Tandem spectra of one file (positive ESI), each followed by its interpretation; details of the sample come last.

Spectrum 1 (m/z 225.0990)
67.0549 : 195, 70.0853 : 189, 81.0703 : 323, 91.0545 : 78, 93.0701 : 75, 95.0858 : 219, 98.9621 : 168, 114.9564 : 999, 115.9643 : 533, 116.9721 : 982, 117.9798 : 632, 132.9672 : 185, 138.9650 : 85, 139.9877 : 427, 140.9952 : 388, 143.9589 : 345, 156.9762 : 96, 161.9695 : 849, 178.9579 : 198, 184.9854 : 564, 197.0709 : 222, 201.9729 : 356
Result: Reads as inorganic or metal-containing ion. This scan alone may not settle the call. Estimated probability 0.78. tR 540 s.

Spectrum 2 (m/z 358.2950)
55.0550 : 440 = C4H7+, 57.0706 : 380 = C4H9+, 67.0549 : 322 = C5H7+, 69.0705 : 706 = C5H9+, 70.0738 : 213, 71.0861 : 228 = C5H11+, 81.0704 : 406 = C6H9+, 83.0860 : 448 = C6H11+, 93.0702 : 303 = C7H9+, 95.0859 : 401 = C7H11+, 97.0652 : 187 = C6H9O+, 97.1015 : 347 = C7H13+, 107.0858 : 212 = C8H11+, 109.1015 : 179 = C8H13+, 121.1013 : 302 = C9H13+, 122.1048 : 192, 135.1169 : 286 = C10H15+, 136.1202 : 225, 248.2452 : 798, 265.2528 : 180 = C18H33O+ (C2H7NO3 lost), 266.2558 : 999, 298.2823 : 644
Result: The ion is C20H40NO4+. This scan alone may not settle the call. Estimated probability 0.91. tR 543 s.

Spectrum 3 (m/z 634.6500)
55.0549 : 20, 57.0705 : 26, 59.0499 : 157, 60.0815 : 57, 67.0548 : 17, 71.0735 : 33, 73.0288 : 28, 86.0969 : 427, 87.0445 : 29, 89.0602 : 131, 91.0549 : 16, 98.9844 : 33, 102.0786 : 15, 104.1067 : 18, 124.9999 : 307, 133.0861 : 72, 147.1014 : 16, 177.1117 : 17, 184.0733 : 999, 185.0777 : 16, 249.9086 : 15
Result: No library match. Formula: undetermined. Fragments with one fitting formula: 89.0602 C4H9O2+, 86.0969 C5H12N+, 60.0815 C3H10N+, 59.0499 C3H7O+. tR 544 s.

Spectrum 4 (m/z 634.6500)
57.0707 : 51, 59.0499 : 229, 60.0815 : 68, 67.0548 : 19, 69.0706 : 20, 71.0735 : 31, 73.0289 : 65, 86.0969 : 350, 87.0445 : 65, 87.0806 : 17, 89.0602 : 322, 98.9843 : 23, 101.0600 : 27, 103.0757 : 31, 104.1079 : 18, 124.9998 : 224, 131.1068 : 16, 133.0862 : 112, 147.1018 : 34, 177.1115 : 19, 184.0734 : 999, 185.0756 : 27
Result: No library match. Formula: undetermined. Fragments with one fitting formula: 89.0602 C4H9O2+, 87.0445 C4H7O2+, 86.0969 C5H12N+, 73.0289 C3H5O2+, 60.0815 C3H10N+, 59.0499 C3H7O+, 57.0707 C4H9+. tR 541 s.

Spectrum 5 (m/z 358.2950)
55.0550 : 407 = C4H7+, 57.0706 : 380 = C4H9+, 67.0548 : 179 = C5H7+, 69.0705 : 752 = C5H9+, 70.0737 : 200, 71.0860 : 223 = C5H11+, 81.0705 : 442 = C6H9+, 83.0860 : 430 = C6H11+, 93.0703 : 252 = C7H9+, 95.0860 : 344 = C7H11+, 96.0893 : 178, 97.1016 : 288 = C7H13+, 98.1050 : 174, 107.0858 : 211 = C8H11+, 109.1014 : 230 = C8H13+, 121.1014 : 309 = C9H13+, 122.1047 : 190, 135.1168 : 272 = C10H15+, 136.1202 : 227, 248.2455 : 723, 266.2558 : 999, 298.2821 : 655
Result: The ion is C20H40NO4+. This scan alone may not settle the call. Estimated probability 0.91. tR 544 s.

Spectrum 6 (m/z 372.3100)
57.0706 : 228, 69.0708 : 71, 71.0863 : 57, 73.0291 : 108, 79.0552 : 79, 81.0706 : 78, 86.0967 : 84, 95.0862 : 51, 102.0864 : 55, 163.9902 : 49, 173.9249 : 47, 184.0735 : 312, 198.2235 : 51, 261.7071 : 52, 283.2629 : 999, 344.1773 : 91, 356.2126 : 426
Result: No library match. Formula: undetermined. Fragments with one fitting formula: 95.0862 C7H11+, 86.0967 C5H12N+, 81.0706 C6H9+, 79.0552 C6H7+, 73.0291 C3H5O2+, 71.0863 C5H11+, 69.0708 C5H9+, 57.0706 C4H9+. tR 541 s.

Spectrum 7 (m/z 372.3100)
52.9434 : 38, 57.0707 : 183 = C4H9+, 67.0547 : 54 = C5H7+, 71.0861 : 62 = C5H11+, 73.0292 : 65 = C3H5O2+, 78.8956 : 42, 88.0761 : 65 = C4H10NO+, 89.0602 : 92, 95.0859 : 53 = C7H11+, 184.0727 : 67, 218.1219 : 43, 247.7802 : 37, 264.2679 : 46 = C18H34N+, 283.2630 : 999 = C18H35O2+ (C3H7NO2 lost), 289.3520 : 43, 300.8661 : 43, 344.1758 : 159, 356.2127 : 416
Result: Tentative composition C21H42NO4+. This scan alone may not settle the call. Estimated probability 0.70. tR 544 s.

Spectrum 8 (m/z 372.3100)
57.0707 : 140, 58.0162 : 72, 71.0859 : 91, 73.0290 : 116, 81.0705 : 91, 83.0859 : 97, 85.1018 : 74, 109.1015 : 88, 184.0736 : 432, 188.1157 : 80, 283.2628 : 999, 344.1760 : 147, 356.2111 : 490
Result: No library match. Formula: undetermined. Fragments with one fitting formula: 109.1015 C8H13+, 85.1018 C6H13+, 83.0859 C6H11+, 81.0705 C6H9+, 73.0290 C3H5O2+, 71.0859 C5H11+, 57.0707 C4H9+. tR 540 s.

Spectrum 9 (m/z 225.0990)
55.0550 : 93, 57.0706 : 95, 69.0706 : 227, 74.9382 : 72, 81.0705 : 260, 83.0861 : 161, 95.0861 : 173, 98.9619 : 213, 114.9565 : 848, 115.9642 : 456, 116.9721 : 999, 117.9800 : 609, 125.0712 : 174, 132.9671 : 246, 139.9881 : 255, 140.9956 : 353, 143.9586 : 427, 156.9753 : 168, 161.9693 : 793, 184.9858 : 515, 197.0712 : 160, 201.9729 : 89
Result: Reads as inorganic or metal-containing ion. This scan alone may not settle the call. Estimated probability 0.78. tR 543 s.

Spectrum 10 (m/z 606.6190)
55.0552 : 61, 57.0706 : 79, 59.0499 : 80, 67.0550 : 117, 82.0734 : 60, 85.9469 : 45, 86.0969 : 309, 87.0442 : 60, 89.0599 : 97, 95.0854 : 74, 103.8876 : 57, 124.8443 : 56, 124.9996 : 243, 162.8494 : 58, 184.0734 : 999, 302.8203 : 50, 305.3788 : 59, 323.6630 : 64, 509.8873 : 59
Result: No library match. Formula: undetermined. Fragments with one fitting formula: 89.0599 C4H9O2+, 87.0442 C4H7O2+, 86.0969 C5H12N+, 67.0550 C5H7+, 59.0499 C3H7O+, 57.0706 C4H9+, 55.0552 C4H7+. tR 544 s.

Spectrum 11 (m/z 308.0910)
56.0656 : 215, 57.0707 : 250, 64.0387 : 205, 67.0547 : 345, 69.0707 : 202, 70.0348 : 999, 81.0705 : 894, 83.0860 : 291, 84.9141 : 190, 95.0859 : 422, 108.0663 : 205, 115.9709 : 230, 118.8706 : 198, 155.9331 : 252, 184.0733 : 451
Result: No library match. Formula: undetermined. Fragments with one fitting formula: 95.0859 C7H11+, 83.0860 C6H11+, 81.0705 C6H9+, 69.0707 C5H9+, 67.0547 C5H7+, 57.0707 C4H9+. tR 541 s.

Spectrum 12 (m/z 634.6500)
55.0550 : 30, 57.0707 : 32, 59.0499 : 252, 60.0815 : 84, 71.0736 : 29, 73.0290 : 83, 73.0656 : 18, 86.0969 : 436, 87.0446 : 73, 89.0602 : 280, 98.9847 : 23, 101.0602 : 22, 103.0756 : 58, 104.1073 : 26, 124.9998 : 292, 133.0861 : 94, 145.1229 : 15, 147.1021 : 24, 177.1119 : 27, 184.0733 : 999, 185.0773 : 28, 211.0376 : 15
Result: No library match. Formula: undetermined. Fragments with one fitting formula: 89.0602 C4H9O2+, 87.0446 C4H7O2+, 86.0969 C5H12N+, 73.0290 C3H5O2+, 60.0815 C3H10N+, 59.0499 C3H7O+. tR 540 s.

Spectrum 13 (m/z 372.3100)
50.0634 : 45, 57.0706 : 113 = C4H9+, 69.0705 : 69 = C5H9+, 71.9984 : 65, 73.0293 : 100 = C3H5O2+, 81.0704 : 49 = C6H9+, 83.0860 : 74 = C6H11+, 109.1012 : 56 = C8H13+, 184.0737 : 52, 283.2627 : 999 = C18H35O2+ (C3H7NO2 lost), 344.1766 : 203, 356.2124 : 425
Result: Tentative composition C21H42NO4+. This scan alone may not settle the call. Estimated probability 0.70. tR 543 s.

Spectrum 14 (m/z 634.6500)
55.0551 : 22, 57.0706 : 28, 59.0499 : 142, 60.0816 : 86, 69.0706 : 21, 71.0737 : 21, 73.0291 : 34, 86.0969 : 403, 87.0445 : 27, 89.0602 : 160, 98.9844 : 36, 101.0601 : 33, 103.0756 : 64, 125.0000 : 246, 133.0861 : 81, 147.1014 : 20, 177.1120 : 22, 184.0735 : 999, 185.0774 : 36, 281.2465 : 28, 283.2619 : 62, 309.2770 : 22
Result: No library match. Formula: undetermined. Fragments with one fitting formula: 89.0602 C4H9O2+, 86.0969 C5H12N+, 60.0816 C3H10N+, 59.0499 C3H7O+. tR 545 s.

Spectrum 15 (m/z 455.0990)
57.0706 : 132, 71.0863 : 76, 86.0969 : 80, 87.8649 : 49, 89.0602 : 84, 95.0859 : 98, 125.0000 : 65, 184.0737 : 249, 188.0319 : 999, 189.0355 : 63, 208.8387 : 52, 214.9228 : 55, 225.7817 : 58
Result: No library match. Formula: undetermined. Fragments with one fitting formula: 95.0859 C7H11+, 89.0602 C4H9O2+, 86.0969 C5H12N+, 71.0863 C5H11+, 57.0706 C4H9+. tR 544 s.

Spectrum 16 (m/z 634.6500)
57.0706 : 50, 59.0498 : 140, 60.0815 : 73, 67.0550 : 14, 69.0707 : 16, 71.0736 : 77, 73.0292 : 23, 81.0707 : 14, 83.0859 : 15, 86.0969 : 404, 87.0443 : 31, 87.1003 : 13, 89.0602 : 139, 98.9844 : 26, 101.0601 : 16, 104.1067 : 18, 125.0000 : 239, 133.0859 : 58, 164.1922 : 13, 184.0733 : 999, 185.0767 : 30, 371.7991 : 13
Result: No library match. Formula: undetermined. Fragments with one fitting formula: 89.0602 C4H9O2+, 86.0969 C5H12N+, 60.0815 C3H10N+, 59.0498 C3H7O+, 57.0706 C4H9+. tR 543 s.

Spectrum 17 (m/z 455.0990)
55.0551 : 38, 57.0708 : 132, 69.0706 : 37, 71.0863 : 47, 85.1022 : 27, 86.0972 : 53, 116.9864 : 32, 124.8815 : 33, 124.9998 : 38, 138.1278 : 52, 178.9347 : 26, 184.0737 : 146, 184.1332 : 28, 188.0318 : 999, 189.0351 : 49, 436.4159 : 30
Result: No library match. Formula: undetermined. Fragments with one fitting formula: 138.1278 C9H16N+, 86.0972 C5H12N+, 57.0708 C4H9+. tR 545 s.

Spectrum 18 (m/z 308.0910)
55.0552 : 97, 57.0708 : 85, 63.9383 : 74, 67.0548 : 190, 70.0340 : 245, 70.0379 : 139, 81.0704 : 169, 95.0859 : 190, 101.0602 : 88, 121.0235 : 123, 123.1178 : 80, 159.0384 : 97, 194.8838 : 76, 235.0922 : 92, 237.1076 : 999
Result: Tentative composition C18H14NO4+. This scan alone may not settle the call. Some main peaks are unassigned, so the spectrum may be mixed. tR 543 s.

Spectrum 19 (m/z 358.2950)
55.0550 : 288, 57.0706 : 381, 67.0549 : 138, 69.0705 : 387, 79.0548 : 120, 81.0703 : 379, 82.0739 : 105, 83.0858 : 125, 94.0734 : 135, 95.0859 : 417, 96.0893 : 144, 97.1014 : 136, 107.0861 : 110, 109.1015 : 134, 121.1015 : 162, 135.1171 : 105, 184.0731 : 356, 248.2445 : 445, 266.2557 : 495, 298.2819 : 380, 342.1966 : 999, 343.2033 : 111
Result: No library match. Formula: undetermined. Fragments with one fitting formula: 135.1171 C10H15+, 121.1015 C9H13+, 109.1015 C8H13+, 107.0861 C8H11+, 97.1014 C7H13+, 95.0859 C7H11+, 83.0858 C6H11+, 81.0703 C6H9+, 79.0548 C6H7+, 69.0705 C5H9+, 67.0549 C5H7+, 57.0706 C4H9+, 55.0550 C4H7+. tR 541 s.

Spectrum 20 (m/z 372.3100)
57.0706 : 128 = C4H9+, 67.0548 : 66 = C5H7+, 69.0703 : 55 = C5H9+, 71.0857 : 48 = C5H11+, 73.0289 : 81 = C3H5O2+, 81.0703 : 75 = C6H9+, 83.0862 : 73 = C6H11+, 86.0968 : 77 = C5H12N+, 89.0602 : 57, 125.0001 : 64, 184.0737 : 222, 225.0453 : 55, 232.1473 : 60, 283.2624 : 999 = C18H35O2+ (C3H7NO2 lost), 344.1746 : 117, 356.2126 : 480
Result: Tentative composition C21H42NO4+. Estimated probability 0.72. tR 542 s.

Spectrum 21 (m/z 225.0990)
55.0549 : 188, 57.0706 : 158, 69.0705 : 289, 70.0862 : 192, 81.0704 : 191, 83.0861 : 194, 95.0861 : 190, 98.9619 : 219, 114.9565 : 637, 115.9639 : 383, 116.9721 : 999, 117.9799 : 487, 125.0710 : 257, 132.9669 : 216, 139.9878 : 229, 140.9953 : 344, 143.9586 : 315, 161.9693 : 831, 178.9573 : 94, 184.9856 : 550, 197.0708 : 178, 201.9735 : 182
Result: Reads as inorganic or metal-containing ion. This scan alone may not settle the call. Estimated probability 0.78. tR 544 s.

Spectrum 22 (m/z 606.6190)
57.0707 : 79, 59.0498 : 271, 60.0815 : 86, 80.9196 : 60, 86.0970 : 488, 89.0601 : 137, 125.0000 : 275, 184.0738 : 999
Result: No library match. Formula: undetermined. Fragments with one fitting formula: 89.0601 C4H9O2+, 86.0970 C5H12N+, 60.0815 C3H10N+, 59.0498 C3H7O+, 57.0707 C4H9+. tR 542 s.

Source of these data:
Sample origin: Papio
MS platform: Q Exactive
Preparation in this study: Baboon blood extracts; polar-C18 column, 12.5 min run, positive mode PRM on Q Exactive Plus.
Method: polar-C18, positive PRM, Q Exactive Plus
Material: blood
Data set: Massive UTEP BB Pos PRM 04192019
Accession: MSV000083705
